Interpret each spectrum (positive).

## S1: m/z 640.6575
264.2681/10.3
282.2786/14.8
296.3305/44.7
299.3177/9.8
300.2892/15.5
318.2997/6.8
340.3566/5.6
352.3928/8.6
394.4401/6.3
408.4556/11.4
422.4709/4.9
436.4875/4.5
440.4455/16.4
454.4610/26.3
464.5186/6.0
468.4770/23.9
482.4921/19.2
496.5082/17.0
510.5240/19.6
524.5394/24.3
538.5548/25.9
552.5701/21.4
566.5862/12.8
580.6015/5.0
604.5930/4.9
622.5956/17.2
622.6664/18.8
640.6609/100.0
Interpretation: Formula candidates: C41H86NO3+, score 0.25. It comes off at 3747 s.

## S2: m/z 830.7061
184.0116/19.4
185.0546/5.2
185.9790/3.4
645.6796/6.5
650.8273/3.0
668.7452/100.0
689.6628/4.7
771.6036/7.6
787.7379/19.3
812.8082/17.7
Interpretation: Best ion formula, uncertain: C47H97N3O6P+. This ion alone may not settle the call. It comes off at 3730 s.

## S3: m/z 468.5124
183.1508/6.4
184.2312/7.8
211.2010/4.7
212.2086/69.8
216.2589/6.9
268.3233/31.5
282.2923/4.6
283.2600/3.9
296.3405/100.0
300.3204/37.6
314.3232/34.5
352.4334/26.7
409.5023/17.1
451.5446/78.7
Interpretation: Best ion formula, uncertain: C31H66NO+. Much of the strong signal is not assigned to this ion. It comes off at 3734 s.

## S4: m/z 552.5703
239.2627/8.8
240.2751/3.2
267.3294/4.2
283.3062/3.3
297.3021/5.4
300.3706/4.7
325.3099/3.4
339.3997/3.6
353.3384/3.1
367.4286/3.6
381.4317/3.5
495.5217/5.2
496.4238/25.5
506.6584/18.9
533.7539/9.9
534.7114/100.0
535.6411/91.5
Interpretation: Best ion formula, uncertain: C36H74NO2+. A better scan would help confirm this. It comes off at 3731 s.

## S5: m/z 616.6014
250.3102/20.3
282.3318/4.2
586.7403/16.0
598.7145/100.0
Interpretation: The ion is C41H78NO2+. A better scan would help confirm this. Much of the strong signal is not assigned to this ion. It comes off at 3742 s.

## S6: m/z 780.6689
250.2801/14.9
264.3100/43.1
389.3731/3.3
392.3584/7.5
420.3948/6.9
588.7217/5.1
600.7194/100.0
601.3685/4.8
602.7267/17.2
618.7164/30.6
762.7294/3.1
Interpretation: The ion is C47H90NO7+. A better scan would help confirm this. Much of the strong signal is not assigned to this ion. It comes off at 3741 s.

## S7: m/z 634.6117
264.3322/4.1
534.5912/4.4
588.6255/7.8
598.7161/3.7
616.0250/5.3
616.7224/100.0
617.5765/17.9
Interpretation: Reads as inorganic or metal-containing ion. (p = 0.80). It comes off at 3747 s.

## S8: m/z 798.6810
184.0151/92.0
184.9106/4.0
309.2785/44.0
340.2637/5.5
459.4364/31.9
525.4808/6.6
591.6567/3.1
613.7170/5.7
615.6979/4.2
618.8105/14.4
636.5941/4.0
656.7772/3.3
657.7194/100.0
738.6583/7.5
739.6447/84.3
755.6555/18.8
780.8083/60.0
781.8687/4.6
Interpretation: The ion is C47H92NO8+. A better scan would help confirm this. It comes off at 3729 s.

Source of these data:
Organism or sample type: Homo sapiens
Instrument: LTQ Orbitrap Velos
Preparation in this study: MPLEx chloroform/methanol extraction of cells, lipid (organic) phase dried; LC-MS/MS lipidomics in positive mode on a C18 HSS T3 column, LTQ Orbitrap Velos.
Material: primary lung fibroblasts
Treatment: mock infection (control)
Method: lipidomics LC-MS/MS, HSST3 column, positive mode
Time: 48 h
Data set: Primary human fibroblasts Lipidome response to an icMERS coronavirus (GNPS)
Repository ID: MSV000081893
